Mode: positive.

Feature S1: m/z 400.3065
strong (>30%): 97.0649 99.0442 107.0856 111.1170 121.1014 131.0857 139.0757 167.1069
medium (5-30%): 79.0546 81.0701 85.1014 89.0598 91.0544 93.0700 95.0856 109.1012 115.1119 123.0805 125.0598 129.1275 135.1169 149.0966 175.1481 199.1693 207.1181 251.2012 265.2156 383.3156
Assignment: Likely formula C22H38O5 ([M+NH4]+, ion C22H42NO5+). Retention time: 669 s.
Annotated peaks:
- 79.0546 = C6H7+
- 81.0701 = C6H9+
- 85.1014 = C6H13+
- 91.0544 = C7H7+
- 93.0700 = C7H9+
- 95.0856 = C7H11+
- 97.0649 = C6H9O+
- 99.0442 = C5H7O2+
- 107.0856 = C8H11+
- 109.1012 = C8H13+
- 111.1170 = C8H15+
- 115.1119 = C7H15O+
- 121.1014 = C9H13+
- 123.0805 = C8H11O+
- 125.0598 = C7H9O2+
- 129.1275 = C8H17O+
- 131.0857 = C10H11+
- 135.1169 = C10H15+
- 139.0757 = C8H11O2+
- 149.0966 = C10H13O+
- 167.1069 = C10H15O2+
- 175.1481 = C13H19+
- 199.1693 = C12H23O2+
- 251.2012 = C16H27O2+
- 265.2156 = C17H29O2+

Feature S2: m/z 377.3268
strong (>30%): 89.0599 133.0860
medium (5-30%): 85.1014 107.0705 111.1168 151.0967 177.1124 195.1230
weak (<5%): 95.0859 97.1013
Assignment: [M+H]+ of C21H44O5; a weak lead is 2-[2-[2-(2-tridecoxyethoxy)ethoxy]ethoxy]ethanol, CCCCCCCCCCCCCOCCOCCOCCOCCO or something close to it. Retention time: 670 s.
Candidates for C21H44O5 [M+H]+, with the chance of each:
- 2-[2-[2-(2-tridecoxyethoxy)ethoxy]ethoxy]ethanol, CCCCCCCCCCCCCOCCOCCOCCOCCO 61%
- something else 39%
Annotated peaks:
- 85.1014 = C6H13+
- 95.0859 = C7H11+
- 97.1013 = C7H13+
- 107.0705 = C4H11O3+
- 111.1168 = C8H15+
- 151.0967 = C6H15O4+
- 195.1230 = C8H19O5+

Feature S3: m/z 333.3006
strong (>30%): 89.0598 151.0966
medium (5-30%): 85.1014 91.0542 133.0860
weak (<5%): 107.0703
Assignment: [M+H]+ of C19H40O4; a weak lead is 2-[2-(2-tridecoxyethoxy)ethoxy]ethanol, CCCCCCCCCCCCCOCCOCCOCCO or something close to it. Retention time: 670 s.
Candidates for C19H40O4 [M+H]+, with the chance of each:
- 2-[2-(2-tridecoxyethoxy)ethoxy]ethanol, CCCCCCCCCCCCCOCCOCCOCCO 62%
- 2-[2-[2-(11-methyldodecoxy)ethoxy]ethoxy]ethanol, CC(C)CCCCCCCCCCOCCOCCOCCO 4%
- something else 34%
Annotated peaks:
- 85.1014 = C6H13+
- 91.0542 = C7H7+
- 107.0703 = C4H11O3+
- 151.0966 = C6H15O4+

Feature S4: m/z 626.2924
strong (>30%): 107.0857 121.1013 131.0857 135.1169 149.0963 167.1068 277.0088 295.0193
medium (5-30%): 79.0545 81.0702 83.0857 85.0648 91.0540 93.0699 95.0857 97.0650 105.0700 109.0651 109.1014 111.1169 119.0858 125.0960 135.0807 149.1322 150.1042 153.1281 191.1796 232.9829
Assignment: Tentative formulas, best first: C29H44N3O12+ 0.26. By mass alone: 167.1068 C10H15O2+, 149.1322 C11H17+, 149.0963 C10H13O+, 135.1169 C10H15+, 135.0807 C9H11O+, 131.0857 C10H11+, 125.0960 C8H13O+, 121.1013 C9H13+, 119.0858 C9H11+, 111.1169 C8H15+, 109.1014 C8H13+, 109.0651 C7H9O+, 107.0857 C8H11+, 105.0700 C8H9+, 97.0650 C6H9O+, 95.0857 C7H11+, 93.0699 C7H9+, 91.0540 C7H7+, 85.0648 C5H9O+, 83.0857 C6H11+, 81.0702 C6H9+, 79.0545 C6H7+. Retention time: 671 s.

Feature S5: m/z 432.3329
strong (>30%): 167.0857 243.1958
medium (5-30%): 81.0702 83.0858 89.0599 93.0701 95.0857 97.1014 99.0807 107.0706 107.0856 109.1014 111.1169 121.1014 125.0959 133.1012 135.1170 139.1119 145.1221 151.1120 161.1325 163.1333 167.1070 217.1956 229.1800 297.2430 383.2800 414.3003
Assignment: Likely formula C23H42O6 ([M+NH4]+, ion C23H46NO6+). Retention time: 672 s.
Annotated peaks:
- 81.0702 = C6H9+
- 83.0858 = C6H11+
- 93.0701 = C7H9+
- 95.0857 = C7H11+
- 97.1014 = C7H13+
- 99.0807 = C6H11O+
- 107.0706 = C4H11O3+
- 107.0856 = C8H11+
- 109.1014 = C8H13+
- 111.1169 = C8H15+
- 121.1014 = C9H13+
- 125.0959 = C8H13O+
- 133.1012 = C10H13+
- 135.1170 = C10H15+
- 139.1119 = C9H15O+
- 145.1221 = C8H17O2+
- 151.1120 = C10H15O+
- 161.1325 = C12H17+
- 163.1333 = C8H19O3+
- 167.0857 = C13H11+
- 167.1070 = C10H15O2+
- 217.1956 = C16H25+
- 229.1800 = C13H25O3+
- 243.1958 = C14H27O3+
- 297.2430 = C18H33O3+
- 383.2800 = C22H39O5+ (loss of CH7NO)

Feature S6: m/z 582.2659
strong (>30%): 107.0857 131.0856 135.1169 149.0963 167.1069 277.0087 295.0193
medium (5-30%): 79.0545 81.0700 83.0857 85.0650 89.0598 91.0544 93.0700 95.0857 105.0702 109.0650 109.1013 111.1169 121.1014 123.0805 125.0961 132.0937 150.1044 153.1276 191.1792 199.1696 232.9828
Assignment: Tentative formulas, best first: C23H46NNaO12P+ 0.18. By mass alone: 167.1069 C10H15O2+, 153.1276 C10H17O+, 149.0963 C10H13O+, 135.1169 C10H15+, 131.0856 C10H11+, 125.0961 C8H13O+, 123.0805 C8H11O+, 121.1014 C9H13+, 111.1169 C8H15+, 109.1013 C8H13+, 109.0650 C7H9O+, 107.0857 C8H11+, 105.0702 C8H9+, 95.0857 C7H11+, 93.0700 C7H9+, 91.0544 C7H7+, 89.0598 C4H9O2+, 85.0650 C5H9O+, 83.0857 C6H11+, 81.0700 C6H9+, 79.0545 C6H7+. Retention time: 674 s.

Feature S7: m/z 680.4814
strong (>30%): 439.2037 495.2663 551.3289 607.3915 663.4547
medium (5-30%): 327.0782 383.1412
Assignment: [M+NH4]+ of C42H63O4P, probably Tris(2,4-di-tert-butylphenyl)phosphate, CC(C)(C)c1ccc(OP(=O)(Oc2ccc(C(C)(C)C)cc2C(C)(C)C)Oc2ccc(C(C)(C)C)cc2C(C)(C)C)c(C(C)(C)C)c1. Retention time: 674 s.
Candidates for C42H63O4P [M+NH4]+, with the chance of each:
- Tris(2,4-di-tert-butylphenyl)phosphate, CC(C)(C)c1ccc(OP(=O)(Oc2ccc(C(C)(C)C)cc2C(C)(C)C)Oc2ccc(C(C)(C)C)cc2C(C)(C)C)c(C(C)(C)C)c1 84%
- something else 16%
Annotated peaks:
- 327.0782 = C18H16O4P+
- 383.1412 = C22H24O4P+
- 439.2037 = C26H32O4P+
- 495.2663 = C30H40O4P+
- 551.3289 = C34H48O4P+
- 607.3915 = C38H56O4P+ (loss of C4H11N)
- 663.4547 = C42H64O4P+ (loss of NH3)

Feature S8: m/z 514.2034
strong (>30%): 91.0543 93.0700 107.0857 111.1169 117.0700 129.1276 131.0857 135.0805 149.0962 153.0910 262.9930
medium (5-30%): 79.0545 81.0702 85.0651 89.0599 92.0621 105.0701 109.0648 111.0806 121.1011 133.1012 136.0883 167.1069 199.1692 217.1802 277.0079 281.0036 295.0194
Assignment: Tentative formulas, best first: C22H32N3O11+ 0.16. By mass alone: 167.1069 C10H15O2+, 153.0910 C9H13O2+, 149.0962 C10H13O+, 135.0805 C9H11O+, 133.1012 C10H13+, 131.0857 C10H11+, 129.1276 C8H17O+, 121.1011 C9H13+, 117.0700 C9H9+, 111.1169 C8H15+, 111.0806 C7H11O+, 109.0648 C7H9O+, 107.0857 C8H11+, 105.0701 C8H9+, 93.0700 C7H9+, 91.0543 C7H7+, 89.0599 C4H9O2+, 85.0651 C5H9O+, 81.0702 C6H9+, 79.0545 C6H7+. Retention time: 675 s.

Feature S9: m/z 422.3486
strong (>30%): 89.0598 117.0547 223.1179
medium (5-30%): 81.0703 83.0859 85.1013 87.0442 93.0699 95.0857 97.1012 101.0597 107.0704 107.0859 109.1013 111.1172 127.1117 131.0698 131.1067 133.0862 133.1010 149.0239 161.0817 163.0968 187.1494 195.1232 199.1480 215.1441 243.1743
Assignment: Likely formula C22H44O6 ([M+NH4]+, ion C22H48NO6+). Retention time: 676 s.
Candidates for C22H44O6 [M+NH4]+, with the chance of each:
- methyl 2-[2-[2-(2-tridecoxyethoxy)ethoxy]ethoxy]acetate, CCCCCCCCCCCCCOCCOCCOCCOCC(=O)OC 13%
- methyl 3-[2-[2-(2-dodecoxyethoxy)ethoxy]ethoxy]propanoate, CCCCCCCCCCCCOCCOCCOCCOCCC(=O)OC 5%
- something else 82%
Annotated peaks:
- 81.0703 = C6H9+
- 83.0859 = C6H11+
- 85.1013 = C6H13+
- 87.0442 = C4H7O2+
- 93.0699 = C7H9+
- 95.0857 = C7H11+
- 97.1012 = C7H13+
- 101.0597 = C5H9O2+
- 107.0704 = C4H11O3+
- 107.0859 = C8H11+
- 109.1013 = C8H13+
- 111.1172 = C8H15+
- 117.0547 = C5H9O3+
- 127.1117 = C8H15O+
- 131.0698 = C6H11O3+
- 131.1067 = C7H15O2+
- 133.1010 = C10H13+
- 161.0817 = C7H13O4+
- 163.0968 = C7H15O4+
- 195.1232 = C8H19O5+
- 199.1480 = C15H19+
- 215.1441 = C15H19O+
- 223.1179 = C9H19O6+

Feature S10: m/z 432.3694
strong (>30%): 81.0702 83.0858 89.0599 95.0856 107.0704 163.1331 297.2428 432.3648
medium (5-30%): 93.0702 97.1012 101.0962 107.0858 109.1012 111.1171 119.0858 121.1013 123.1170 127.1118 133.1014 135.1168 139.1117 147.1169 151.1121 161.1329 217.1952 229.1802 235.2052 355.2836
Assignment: Tentative formulas, best first: C24H50NO5+ 0.78. If C24H50NO5+: main product ions: 355.2836 C21H39O4+, 235.2052 C16H27O+, 229.1802 C13H25O3+, 217.1952 C16H25+, 163.1331 C8H19O3+, 161.1329 C12H17+, 151.1121 C10H15O+, 147.1169 C11H15+, 139.1117 C9H15O+, 135.1168 C10H15+, 133.1014 C10H13+, 127.1118 C8H15O+, 123.1170 C9H15+, 121.1013 C9H13+, 119.0858 C9H11+, 111.1171 C8H15+, 109.1012 C8H13+, 107.0858 C8H11+, 107.0704 C4H11O3+, 101.0962 C6H13O+, 97.1012 C7H13+, 95.0856 C7H11+, 93.0702 C7H9+, 83.0858 C6H11+, 81.0702 C6H9+. Retention time: 676 s.

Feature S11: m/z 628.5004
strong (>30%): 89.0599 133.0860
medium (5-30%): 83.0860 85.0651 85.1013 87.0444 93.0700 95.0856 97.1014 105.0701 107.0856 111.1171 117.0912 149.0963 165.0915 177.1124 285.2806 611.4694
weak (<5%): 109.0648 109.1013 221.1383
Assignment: [M+NH4]+ of C32H66O10; a weak lead is CCCCCCCCCCCCCCOCCOCCOCCOCCOCCOCCOCCOCCOCCO or something close to it. Class: Organooxygen compounds. Retention time: 680 s.
Candidates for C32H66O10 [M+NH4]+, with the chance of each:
- CCCCCCCCCCCCCCOCCOCCOCCOCCOCCOCCOCCOCCOCCO 66%
- something else 34%
Annotated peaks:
- 83.0860 = C6H11+
- 85.0651 = C5H9O+
- 85.1013 = C6H13+
- 87.0444 = C4H7O2+
- 89.0599 = C4H9O2+
- 93.0700 = C7H9+
- 95.0856 = C7H11+
- 97.1014 = C7H13+
- 105.0701 = C8H9+
- 107.0856 = C8H11+
- 109.0648 = C7H9O+
- 109.1013 = C8H13+
- 111.1171 = C8H15+
- 117.0912 = C6H13O2+
- 133.0860 = C6H13O3+
- 149.0963 = C10H13O+
- 165.0915 = C10H13O2+
- 177.1124 = C8H17O4+
- 221.1383 = C10H21O5+

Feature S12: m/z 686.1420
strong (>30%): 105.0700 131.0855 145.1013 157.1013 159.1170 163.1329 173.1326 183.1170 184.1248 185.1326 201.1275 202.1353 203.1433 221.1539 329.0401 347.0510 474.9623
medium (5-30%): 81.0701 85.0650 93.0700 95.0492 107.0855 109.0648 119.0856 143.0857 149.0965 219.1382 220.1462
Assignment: By mass alone: 173.1326 C13H17+, 163.1329 C8H19O3+, 159.1170 C12H15+, 157.1013 C12H13+, 149.0965 C10H13O+, 145.1013 C11H13+, 143.0857 C11H11+, 131.0855 C10H11+, 119.0856 C9H11+, 109.0648 C7H9O+, 107.0855 C8H11+, 105.0700 C8H9+, 95.0492 C6H7O+, 93.0700 C7H9+, 85.0650 C5H9O+, 81.0701 C6H9+. Retention time: 680 s.

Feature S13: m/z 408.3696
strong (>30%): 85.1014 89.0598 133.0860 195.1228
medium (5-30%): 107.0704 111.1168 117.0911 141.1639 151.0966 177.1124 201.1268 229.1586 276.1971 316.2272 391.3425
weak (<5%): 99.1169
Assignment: Neutral losses: NH3 to 391.3425. By mass alone: 151.0966 C6H15O4+, 141.1639 C10H21+, 133.0860 C6H13O3+, 117.0911 C6H13O2+, 111.1168 C8H15+, 107.0704 C4H11O3+, 89.0598 C4H9O2+, 85.1014 C6H13+. Retention time: 681 s.

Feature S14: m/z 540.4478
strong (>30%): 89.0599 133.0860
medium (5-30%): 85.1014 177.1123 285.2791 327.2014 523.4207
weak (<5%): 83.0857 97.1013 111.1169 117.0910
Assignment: [M+NH4]+ of C28H58O8; a weak lead is CCCCCCCCCCCCCCOCCOCCOCCOCCOCCOCCOCCO or something close to it. Class: Organooxygen compounds. Retention time: 681 s.
Candidates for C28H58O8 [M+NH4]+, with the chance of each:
- CCCCCCCCCCCCCCOCCOCCOCCOCCOCCOCCOCCO 53%
- something else 47%
Annotated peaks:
- 83.0857 = C6H11+
- 85.1014 = C6H13+
- 97.1013 = C7H13+
- 111.1169 = C8H15+
- 117.0910 = C6H13O2+
- 285.2791 = C18H37O2+
- 327.2014 = C14H31O8+
- 523.4207 = C28H59O8+ (loss of NH3)

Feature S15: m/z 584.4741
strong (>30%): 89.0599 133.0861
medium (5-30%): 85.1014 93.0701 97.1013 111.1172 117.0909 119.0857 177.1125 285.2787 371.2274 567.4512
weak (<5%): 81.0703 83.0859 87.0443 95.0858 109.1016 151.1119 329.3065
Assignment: [M+NH4]+ of C30H62O9; a weak lead is CCCCCCCCCCCCCCOCCOCCOCCOCCOCCOCCOCCOCCO or something close to it. Class: Organooxygen compounds. Retention time: 681 s.
Candidates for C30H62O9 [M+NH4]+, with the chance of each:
- CCCCCCCCCCCCCCOCCOCCOCCOCCOCCOCCOCCOCCO 63%
- something else 37%
Annotated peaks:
- 81.0703 = C6H9+
- 83.0859 = C6H11+
- 85.1014 = C6H13+
- 87.0443 = C4H7O2+
- 89.0599 = C4H9O2+
- 93.0701 = C7H9+
- 95.0858 = C7H11+
- 97.1013 = C7H13+
- 109.1016 = C8H13+
- 111.1172 = C8H15+
- 117.0909 = C6H13O2+
- 119.0857 = C9H11+
- 133.0861 = C6H13O3+
- 151.1119 = C10H15O+
- 177.1125 = C8H17O4+
- 285.2787 = C18H37O2+
- 371.2274 = C16H35O9+

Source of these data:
Source given for the study: environmental samples
Instrument: Q Exactive
Preparation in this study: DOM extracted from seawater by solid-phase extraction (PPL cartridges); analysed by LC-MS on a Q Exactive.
Sample: extract: solid-phase extraction (PPL); material: coral reef seawater dissolved organic matter; setting: coral reef; method: Q Exactive LC-MS
Data set: DOM - Curacao Coral Reef
Keywords: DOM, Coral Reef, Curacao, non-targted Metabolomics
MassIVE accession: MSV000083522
